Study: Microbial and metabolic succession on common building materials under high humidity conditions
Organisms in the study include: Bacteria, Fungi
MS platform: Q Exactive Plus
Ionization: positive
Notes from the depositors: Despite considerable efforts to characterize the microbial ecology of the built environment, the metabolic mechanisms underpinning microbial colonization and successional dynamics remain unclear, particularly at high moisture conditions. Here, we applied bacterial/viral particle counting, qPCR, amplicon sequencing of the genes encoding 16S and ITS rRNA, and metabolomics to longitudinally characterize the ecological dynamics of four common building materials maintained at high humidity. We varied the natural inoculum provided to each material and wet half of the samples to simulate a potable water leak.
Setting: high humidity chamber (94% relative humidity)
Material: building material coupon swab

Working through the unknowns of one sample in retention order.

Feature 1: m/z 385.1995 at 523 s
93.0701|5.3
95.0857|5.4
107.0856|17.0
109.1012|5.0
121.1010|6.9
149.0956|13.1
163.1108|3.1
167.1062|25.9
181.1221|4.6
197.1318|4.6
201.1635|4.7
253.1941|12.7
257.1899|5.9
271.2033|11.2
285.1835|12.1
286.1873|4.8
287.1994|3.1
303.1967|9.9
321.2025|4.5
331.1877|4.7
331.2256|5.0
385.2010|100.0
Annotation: Best ion formula, uncertain: C23H29O5+. Confidence 0.83.
Peak assignments: m/z 385.2010 C23H29O5+ precursor | m/z 287.1994 C19H27O2+ | m/z 285.1835 C19H25O2+ | m/z 257.1899 C18H25O+ | m/z 253.1941 C19H25+ | m/z 201.1635 C15H21+ | m/z 197.1318 C15H17+ | m/z 181.1221 C11H17O2+ | m/z 167.1062 C10H15O2+ | m/z 163.1108 C11H15O+ | m/z 149.0956 C10H13O+ | m/z 121.1010 C9H13+ | m/z 109.1012 C8H13+ | m/z 107.0856 C8H11+ | m/z 95.0857 C7H11+ | m/z 93.0701 C7H9+

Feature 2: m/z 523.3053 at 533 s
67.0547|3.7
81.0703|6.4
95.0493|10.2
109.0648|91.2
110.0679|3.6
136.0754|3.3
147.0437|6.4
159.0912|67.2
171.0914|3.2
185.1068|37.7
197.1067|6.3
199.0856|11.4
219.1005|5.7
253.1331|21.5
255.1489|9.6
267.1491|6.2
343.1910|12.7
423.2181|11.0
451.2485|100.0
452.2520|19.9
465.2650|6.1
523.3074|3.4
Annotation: By mass alone: 159.0912 C10H11N2+, 109.0648 C7H9O+, 95.0493 C6H7O+, 81.0703 C6H9+.

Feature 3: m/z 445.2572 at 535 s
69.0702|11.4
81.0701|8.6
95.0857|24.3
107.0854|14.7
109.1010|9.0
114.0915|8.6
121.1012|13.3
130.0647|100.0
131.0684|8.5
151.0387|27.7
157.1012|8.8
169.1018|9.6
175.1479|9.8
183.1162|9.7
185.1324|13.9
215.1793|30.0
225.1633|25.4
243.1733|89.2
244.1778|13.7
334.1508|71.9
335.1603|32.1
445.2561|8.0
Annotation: By mass alone: 169.1018 C13H13+, 157.1012 C12H13+, 130.0647 C9H8N+, 121.1012 C9H13+, 114.0915 C6H12NO+, 109.1010 C8H13+, 107.0854 C8H11+, 95.0857 C7H11+, 81.0701 C6H9+, 69.0702 C5H9+.

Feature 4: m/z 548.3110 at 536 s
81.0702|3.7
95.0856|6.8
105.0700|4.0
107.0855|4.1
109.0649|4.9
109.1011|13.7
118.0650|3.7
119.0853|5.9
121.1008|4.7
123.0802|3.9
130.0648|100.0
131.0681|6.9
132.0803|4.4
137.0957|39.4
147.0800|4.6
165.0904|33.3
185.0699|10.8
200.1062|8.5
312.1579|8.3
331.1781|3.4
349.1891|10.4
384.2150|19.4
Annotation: By mass alone: 130.0648 C9H8N+, 119.0853 C9H11+, 109.1011 C8H13+, 95.0856 C7H11+.

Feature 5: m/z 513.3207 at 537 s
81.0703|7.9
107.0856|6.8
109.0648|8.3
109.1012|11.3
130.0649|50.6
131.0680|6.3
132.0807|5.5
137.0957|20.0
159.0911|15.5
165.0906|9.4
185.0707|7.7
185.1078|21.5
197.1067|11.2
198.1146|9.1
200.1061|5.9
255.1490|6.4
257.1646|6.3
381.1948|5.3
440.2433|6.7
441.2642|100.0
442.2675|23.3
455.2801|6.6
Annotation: By mass alone: 159.0911 C10H11N2+, 137.0957 C9H13O+, 132.0807 C9H10N+, 130.0649 C9H8N+, 109.1012 C8H13+, 109.0648 C7H9O+, 107.0856 C8H11+, 81.0703 C6H9+. Ranked ion formulas (unconfirmed): C32H41N4O2+ 0.35.

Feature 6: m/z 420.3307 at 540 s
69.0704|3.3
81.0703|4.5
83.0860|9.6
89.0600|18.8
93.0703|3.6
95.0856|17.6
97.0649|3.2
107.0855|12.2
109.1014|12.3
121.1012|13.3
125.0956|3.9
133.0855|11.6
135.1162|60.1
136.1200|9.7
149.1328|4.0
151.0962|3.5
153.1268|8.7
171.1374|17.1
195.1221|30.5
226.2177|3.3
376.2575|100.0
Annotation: C22H46NO6+; most likely C22H42O6 as [M+NH4]+. No structure assigned. Confidence 0.83.
Peak assignments: m/z 195.1221 C8H19O5+ | m/z 171.1374 C10H19O2+ | m/z 153.1268 C10H17O+ | m/z 135.1162 C10H15+ | m/z 121.1012 C9H13+ | m/z 109.1014 C8H13+ | m/z 107.0855 C8H11+ | m/z 95.0856 C7H11+ | m/z 83.0860 C6H11+ | m/z 81.0703 C6H9+

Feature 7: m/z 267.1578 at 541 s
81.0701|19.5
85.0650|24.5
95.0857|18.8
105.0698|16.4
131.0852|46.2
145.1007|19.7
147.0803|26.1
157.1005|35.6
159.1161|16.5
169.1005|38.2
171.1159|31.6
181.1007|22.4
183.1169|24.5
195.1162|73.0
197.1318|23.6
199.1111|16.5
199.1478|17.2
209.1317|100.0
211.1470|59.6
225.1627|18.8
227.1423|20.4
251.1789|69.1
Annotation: C15H23O4+; most likely C15H22O4 as [M+H]+. No structure assigned. Confidence 0.81.
Peak assignments: m/z 199.1111 C14H15O+ | m/z 195.1162 C15H15+ | m/z 183.1169 C14H15+ | m/z 181.1007 C14H13+ | m/z 171.1159 C13H15+ | m/z 169.1005 C13H13+ | m/z 159.1161 C12H15+ | m/z 157.1005 C12H13+ | m/z 147.0803 C10H11O+ | m/z 145.1007 C11H13+ | m/z 131.0852 C10H11+ | m/z 105.0698 C8H9+ | m/z 95.0857 C7H11+ | m/z 85.0650 C5H9O+ | m/z 81.0701 C6H9+

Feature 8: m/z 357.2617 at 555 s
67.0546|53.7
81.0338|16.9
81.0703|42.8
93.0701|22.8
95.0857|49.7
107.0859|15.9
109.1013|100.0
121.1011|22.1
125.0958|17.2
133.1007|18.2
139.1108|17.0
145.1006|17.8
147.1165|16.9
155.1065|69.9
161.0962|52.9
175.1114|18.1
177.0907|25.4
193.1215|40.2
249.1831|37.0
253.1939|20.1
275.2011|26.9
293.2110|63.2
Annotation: Best ion formula, uncertain: C20H37O5+. Confidence 0.86.
Peak assignments: m/z 293.2110 C18H29O3+ | m/z 275.2011 C18H27O2+ | m/z 253.1939 C19H25+ | m/z 193.1215 C12H17O2+ | m/z 177.0907 C11H13O2+ | m/z 175.1114 C12H15O+ | m/z 161.0962 C11H13O+ | m/z 155.1065 C9H15O2+ | m/z 147.1165 C11H15+ | m/z 145.1006 C11H13+ | m/z 139.1108 C9H15O+ | m/z 133.1007 C10H13+ | m/z 125.0958 C8H13O+ | m/z 121.1011 C9H13+ | m/z 109.1013 C8H13+ | m/z 107.0859 C8H11+ | m/z 95.0857 C7H11+ | m/z 93.0701 C7H9+ | m/z 81.0703 C6H9+ | m/z 81.0338 C5H5O+ | m/z 67.0546 C5H7+

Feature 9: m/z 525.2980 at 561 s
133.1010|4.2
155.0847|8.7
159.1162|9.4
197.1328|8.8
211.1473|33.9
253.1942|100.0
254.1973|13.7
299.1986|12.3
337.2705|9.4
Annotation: By mass alone: 159.1162 C12H15+, 155.0847 C12H11+.

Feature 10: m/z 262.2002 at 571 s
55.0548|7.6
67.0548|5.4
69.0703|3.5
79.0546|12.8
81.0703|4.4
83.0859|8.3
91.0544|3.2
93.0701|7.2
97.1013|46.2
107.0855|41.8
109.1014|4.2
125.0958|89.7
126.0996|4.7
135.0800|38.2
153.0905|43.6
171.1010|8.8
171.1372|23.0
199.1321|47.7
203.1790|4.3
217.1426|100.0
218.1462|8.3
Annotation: [M+NH4]+ of C13H24O4, probably Diethyl azelate, CCOC(=O)CCCCCCCC(=O)OCC. Confidence 0.76.
Chance of each structure for C13H24O4 [M+NH4]+: Diethyl azelate, CCOC(=O)CCCCCCCC(=O)OCC, p=0.76 | not listed, p=0.24
Peak assignments: m/z 217.1426 C11H21O4+ | m/z 199.1321 C11H19O3+ (piece *C(=O)CCCCCCCC(=O)OCC) | m/z 171.1372 C10H19O2+ (piece *CCCCCCCC(=O)OCC) | m/z 135.0800 C9H11O+ | m/z 125.0958 C8H13O+ | m/z 109.1014 C8H13+ | m/z 107.0855 C8H11+ | m/z 97.1013 C7H13+ | m/z 93.0701 C7H9+ | m/z 83.0859 C6H11+ | m/z 81.0703 C6H9+ | m/z 79.0546 C6H7+ | m/z 67.0548 C5H7+ | m/z 55.0548 C4H7+

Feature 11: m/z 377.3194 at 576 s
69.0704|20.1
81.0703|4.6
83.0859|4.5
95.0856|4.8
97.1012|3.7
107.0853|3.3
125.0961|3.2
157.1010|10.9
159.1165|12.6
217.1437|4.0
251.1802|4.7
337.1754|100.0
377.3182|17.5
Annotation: Composition C28H41+; not identified further. This scan alone may not settle the call. Much of the strong signal is not assigned to this ion.

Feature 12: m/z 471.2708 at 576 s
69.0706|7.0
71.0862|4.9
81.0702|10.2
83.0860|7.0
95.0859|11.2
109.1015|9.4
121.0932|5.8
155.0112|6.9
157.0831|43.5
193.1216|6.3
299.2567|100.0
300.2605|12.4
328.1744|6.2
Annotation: Likely the lipid LPG 15:0 (C21H43O9P, [M+H]+). Confidence 0.80.
Peak assignments: m/z 299.2567 C18H35O3+ | m/z 193.1216 C12H17O2+ | m/z 109.1015 C8H13+ | m/z 95.0859 C7H11+ | m/z 83.0860 C6H11+ | m/z 81.0702 C6H9+ | m/z 71.0862 C5H11+ | m/z 69.0706 C5H9+

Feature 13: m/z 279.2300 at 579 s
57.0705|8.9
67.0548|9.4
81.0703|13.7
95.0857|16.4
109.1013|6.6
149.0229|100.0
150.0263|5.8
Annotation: Composition C18H31O2+; not identified further. Much of the strong signal is not assigned to this ion.

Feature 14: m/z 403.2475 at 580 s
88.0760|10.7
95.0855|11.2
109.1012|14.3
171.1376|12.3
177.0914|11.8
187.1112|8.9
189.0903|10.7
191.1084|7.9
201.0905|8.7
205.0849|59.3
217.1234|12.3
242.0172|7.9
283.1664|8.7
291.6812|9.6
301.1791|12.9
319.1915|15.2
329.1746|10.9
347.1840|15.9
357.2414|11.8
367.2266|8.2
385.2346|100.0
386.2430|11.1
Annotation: Composition C24H35O5+; not identified further. Confidence 1.00.
Peak assignments: m/z 386.2430 C24H34O4+• | m/z 367.2266 C24H31O3+ | m/z 357.2414 C23H33O3+ | m/z 347.1840 C20H27O5+ | m/z 329.1746 C20H25O4+ | m/z 319.1915 C19H27O4+ | m/z 301.1791 C19H25O3+ | m/z 205.0849 C12H13O3+ | m/z 201.0905 C13H13O2+ | m/z 189.0903 C12H13O2+ | m/z 187.1112 C13H15O+ | m/z 177.0914 C11H13O2+ | m/z 171.1376 C10H19O2+ | m/z 109.1012 C8H13+ | m/z 95.0855 C7H11+

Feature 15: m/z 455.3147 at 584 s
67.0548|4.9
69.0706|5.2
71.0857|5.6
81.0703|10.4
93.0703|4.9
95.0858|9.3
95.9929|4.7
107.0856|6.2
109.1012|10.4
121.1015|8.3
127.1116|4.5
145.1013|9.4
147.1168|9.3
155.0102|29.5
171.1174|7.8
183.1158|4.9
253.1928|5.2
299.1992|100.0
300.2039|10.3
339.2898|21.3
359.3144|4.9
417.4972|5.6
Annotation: Ranked ion formulas (unconfirmed): C29H43O4+ 0.73. If C29H43O4+: peaks explained: 339.2898 C21H39O3+, 299.1992 C20H27O2+, 183.1158 C14H15+, 171.1174 C13H15+, 147.1168 C11H15+, 145.1013 C11H13+, 127.1116 C8H15O+, 121.1015 C9H13+, 109.1012 C8H13+, 107.0856 C8H11+, 95.0858 C7H11+, 93.0703 C7H9+, 81.0703 C6H9+, 71.0857 C5H11+, 69.0706 C5H9+, 67.0548 C5H7+.
